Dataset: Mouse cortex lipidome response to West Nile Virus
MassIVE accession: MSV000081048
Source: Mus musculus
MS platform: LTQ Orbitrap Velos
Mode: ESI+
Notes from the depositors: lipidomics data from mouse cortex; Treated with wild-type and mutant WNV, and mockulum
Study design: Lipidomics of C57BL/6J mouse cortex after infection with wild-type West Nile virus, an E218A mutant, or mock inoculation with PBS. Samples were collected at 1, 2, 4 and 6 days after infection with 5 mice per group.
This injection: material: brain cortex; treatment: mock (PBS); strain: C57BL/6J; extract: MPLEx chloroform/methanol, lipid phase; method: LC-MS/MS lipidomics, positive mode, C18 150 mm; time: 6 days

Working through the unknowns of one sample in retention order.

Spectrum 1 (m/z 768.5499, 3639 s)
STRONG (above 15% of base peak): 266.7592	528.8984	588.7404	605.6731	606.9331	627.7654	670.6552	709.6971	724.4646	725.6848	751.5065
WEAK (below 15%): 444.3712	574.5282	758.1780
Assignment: Best ion formula, uncertain: C43H79NO8P+. Much of the strong signal is not assigned to this ion.

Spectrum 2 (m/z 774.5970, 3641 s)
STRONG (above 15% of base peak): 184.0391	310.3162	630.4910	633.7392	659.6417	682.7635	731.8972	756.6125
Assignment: Best ion formula, uncertain: C43H85NO8P+.

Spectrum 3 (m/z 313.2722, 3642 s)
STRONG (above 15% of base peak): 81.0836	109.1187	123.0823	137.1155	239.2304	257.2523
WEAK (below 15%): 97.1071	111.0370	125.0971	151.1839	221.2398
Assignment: Best ion formula, uncertain: C19H37O3+. This scan alone may not settle the call. Much of the strong signal is not assigned to this ion.

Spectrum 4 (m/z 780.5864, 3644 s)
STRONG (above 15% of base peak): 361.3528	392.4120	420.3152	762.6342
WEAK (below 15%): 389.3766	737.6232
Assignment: Best ion formula, uncertain: C45H83NO7P+. Class: Glycerophospholipids.

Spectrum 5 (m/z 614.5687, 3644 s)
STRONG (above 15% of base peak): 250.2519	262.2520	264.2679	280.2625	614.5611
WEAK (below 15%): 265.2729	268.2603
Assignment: Tentative formulas, best first: C37H76NO5+ (59% of fragment height). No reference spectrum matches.

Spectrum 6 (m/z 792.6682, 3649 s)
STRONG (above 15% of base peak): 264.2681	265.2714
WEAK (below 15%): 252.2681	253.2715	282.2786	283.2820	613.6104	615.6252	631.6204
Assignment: Tentatively the lipid HexCer 42:2;O2 (C48H91NO8, [M+H-H2O]+).

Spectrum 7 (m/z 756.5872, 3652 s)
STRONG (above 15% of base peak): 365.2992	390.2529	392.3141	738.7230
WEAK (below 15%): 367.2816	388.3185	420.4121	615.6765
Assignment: Best ion formula, uncertain: C43H83NO7P+. Class: Glycerophospholipids.

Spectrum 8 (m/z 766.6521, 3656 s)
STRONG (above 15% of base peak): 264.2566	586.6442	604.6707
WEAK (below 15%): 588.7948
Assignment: Composition C46H88NO7+; not identified further. This scan alone may not settle the call.

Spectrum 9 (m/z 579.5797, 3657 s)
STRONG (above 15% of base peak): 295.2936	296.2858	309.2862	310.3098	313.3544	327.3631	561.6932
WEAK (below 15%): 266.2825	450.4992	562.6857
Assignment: Composition C37H75N2O2+; not identified further. This scan alone may not settle the call. Much of the strong signal is not assigned to this ion.

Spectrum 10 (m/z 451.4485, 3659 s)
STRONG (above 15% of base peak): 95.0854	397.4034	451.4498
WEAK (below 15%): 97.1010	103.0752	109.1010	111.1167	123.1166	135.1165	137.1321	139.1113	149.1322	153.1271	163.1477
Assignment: Best ion formula, uncertain: C30H59O2+. This ion alone may not settle the call.

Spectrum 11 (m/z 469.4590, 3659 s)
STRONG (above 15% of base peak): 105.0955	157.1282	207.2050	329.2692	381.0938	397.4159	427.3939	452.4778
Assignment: Best ion formula, uncertain: C30H61O3+. This scan alone may not settle the call.

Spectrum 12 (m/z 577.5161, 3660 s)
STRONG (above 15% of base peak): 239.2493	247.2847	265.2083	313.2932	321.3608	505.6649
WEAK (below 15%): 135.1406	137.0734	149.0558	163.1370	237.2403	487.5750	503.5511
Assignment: Composition C37H69O4+; not identified further. This scan alone may not settle the call.

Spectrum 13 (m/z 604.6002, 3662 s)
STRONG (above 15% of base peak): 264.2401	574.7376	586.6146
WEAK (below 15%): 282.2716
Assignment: Best ion formula, uncertain: C40H78NO2+. This scan alone may not settle the call. Much of the strong signal is not assigned to this ion.

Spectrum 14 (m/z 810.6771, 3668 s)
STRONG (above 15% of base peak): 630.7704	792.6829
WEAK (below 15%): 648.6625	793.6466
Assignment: Best ion formula, uncertain: C48H92NO8+. This scan alone may not settle the call. Much of the strong signal is not assigned to this ion.

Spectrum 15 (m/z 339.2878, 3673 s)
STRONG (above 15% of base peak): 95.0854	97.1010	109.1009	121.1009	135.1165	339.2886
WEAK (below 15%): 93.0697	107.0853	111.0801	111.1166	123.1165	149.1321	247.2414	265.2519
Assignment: Ion C21H39O3+, likely [M+H-H2O]+ of C21H40O4; structure open.

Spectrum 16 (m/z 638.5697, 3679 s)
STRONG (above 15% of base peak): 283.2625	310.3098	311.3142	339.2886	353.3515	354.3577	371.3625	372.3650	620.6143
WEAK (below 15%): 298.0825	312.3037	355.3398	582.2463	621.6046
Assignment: Best ion formula, uncertain: C39H76NO5+.

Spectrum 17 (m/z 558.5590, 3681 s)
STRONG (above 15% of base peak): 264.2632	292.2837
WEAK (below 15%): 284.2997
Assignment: Composition C38H72NO+; not identified further. This scan alone may not settle the call. Much of the strong signal is not assigned to this ion.

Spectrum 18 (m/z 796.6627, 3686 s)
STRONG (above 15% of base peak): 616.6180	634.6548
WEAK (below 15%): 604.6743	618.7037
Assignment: Composition C47H90NO8+; not identified further. This scan alone may not settle the call.

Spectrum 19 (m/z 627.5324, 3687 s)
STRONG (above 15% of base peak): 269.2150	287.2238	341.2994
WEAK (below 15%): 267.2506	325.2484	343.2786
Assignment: Composition C41H71O4+; not identified further. This scan alone may not settle the call. Much of the strong signal is not assigned to this ion.

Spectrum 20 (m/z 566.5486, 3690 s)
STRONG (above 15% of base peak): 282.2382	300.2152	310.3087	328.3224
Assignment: Best ion formula, uncertain: C36H72NO3+. Much of the strong signal is not assigned to this ion.

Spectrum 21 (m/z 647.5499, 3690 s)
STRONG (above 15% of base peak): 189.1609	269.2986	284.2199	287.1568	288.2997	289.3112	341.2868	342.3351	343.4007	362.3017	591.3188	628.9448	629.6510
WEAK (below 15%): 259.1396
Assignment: Best ion formula, uncertain: C41H73O5+. The selected precursor is its M+2 isotope peak.

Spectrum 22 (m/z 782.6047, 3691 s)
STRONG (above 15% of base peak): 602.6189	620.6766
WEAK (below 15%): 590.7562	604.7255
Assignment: Best ion formula, uncertain: C45H85NO7P+. This scan alone may not settle the call.

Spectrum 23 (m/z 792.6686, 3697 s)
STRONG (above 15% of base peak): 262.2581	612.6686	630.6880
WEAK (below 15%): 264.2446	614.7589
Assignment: Composition C48H90NO7+; not identified further. This scan alone may not settle the call.

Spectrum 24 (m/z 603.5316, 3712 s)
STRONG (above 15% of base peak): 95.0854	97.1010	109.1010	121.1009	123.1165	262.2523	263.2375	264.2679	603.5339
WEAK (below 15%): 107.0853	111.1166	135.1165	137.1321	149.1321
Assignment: Ion C39H71O4+, likely [M+H-H2O]+ of C39H72O5; structure open. Class: Glycerolipids.

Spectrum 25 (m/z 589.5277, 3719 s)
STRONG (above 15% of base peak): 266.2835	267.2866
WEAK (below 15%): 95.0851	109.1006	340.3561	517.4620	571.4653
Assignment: Best ion formula, uncertain: C37H69N2O3+. This ion alone may not settle the call.

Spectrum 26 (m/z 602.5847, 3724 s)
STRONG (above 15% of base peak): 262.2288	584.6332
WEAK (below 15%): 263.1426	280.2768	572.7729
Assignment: Composition C40H76NO2+; not identified further. This scan alone may not settle the call.

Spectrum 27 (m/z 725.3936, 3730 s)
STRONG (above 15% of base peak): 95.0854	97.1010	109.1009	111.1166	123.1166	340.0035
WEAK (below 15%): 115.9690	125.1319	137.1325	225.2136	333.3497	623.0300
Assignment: Fragments with one fitting formula: 109.1009 C8H13+, 97.1010 C7H13+, 95.0854 C7H11+. No confident formula. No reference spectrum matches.

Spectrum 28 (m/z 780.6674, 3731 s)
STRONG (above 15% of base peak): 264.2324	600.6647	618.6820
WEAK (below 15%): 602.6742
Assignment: Composition C47H90NO7+; not identified further. This scan alone may not settle the call.

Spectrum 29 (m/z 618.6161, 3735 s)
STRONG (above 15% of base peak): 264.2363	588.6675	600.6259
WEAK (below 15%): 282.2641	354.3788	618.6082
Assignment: Composition C41H80NO2+; not identified further. This scan alone may not settle the call. Much of the strong signal is not assigned to this ion.
